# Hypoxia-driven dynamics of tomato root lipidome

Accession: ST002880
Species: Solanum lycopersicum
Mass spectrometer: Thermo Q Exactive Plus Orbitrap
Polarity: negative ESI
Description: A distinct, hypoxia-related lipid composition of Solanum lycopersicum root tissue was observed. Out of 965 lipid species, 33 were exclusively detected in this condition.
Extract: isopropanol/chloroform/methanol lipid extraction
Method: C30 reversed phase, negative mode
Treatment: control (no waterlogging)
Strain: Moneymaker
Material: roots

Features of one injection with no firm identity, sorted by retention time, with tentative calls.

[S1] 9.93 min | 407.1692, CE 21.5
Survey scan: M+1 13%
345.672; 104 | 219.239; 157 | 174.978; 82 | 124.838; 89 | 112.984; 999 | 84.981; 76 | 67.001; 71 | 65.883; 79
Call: Composition C19H26F3O6-; not identified further. This ion alone may not settle the call.

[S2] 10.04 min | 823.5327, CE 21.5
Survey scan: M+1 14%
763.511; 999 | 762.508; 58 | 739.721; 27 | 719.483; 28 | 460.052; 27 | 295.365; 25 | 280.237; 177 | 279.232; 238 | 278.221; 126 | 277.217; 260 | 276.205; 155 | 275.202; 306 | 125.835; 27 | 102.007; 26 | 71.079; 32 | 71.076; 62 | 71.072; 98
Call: Composition C45H77NO10P-; not identified further. What was isolated is the M+1 isotope of that ion.

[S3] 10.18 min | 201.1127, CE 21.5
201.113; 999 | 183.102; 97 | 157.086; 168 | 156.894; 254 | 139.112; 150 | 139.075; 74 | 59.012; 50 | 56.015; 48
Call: Composition C10H17O4-; not identified further. The spectrum may be mixed.

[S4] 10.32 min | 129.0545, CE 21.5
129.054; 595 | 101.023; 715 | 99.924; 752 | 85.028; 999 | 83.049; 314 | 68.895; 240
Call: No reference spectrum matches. No confident formula. Precursor loses C2H4 to 101.023, CH2O2 to 83.049. The spectrum may be mixed.

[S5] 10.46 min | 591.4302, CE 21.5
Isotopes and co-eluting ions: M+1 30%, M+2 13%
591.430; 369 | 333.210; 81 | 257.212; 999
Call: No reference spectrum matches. Ranked ion formulas (unconfirmed): C34H60N2O4P- (score 0.27, explains 61%); C32H63O7S- (score 0.20, explains 67%).

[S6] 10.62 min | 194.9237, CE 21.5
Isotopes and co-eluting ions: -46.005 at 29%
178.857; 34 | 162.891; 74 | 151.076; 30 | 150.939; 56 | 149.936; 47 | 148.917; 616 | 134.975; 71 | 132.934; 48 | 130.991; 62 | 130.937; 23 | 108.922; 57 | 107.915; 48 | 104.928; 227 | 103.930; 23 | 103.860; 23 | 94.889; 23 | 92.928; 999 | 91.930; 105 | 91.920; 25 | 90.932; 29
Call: Likely inorganic or metal-containing ion. Confidence 0.80.

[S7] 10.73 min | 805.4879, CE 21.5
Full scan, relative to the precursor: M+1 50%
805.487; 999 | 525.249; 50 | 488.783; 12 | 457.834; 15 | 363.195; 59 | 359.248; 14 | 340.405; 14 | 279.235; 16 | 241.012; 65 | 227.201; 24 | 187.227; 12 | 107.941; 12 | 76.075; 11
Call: Ion formula probably C41H74O13P-. This scan alone may not settle the call.

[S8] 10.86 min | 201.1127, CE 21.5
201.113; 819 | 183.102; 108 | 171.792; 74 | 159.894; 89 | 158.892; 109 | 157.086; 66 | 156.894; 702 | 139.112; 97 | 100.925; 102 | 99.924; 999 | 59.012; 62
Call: Likely inorganic or metal-containing ion. This scan alone may not settle the call. Confidence 0.78. The spectrum may be mixed.
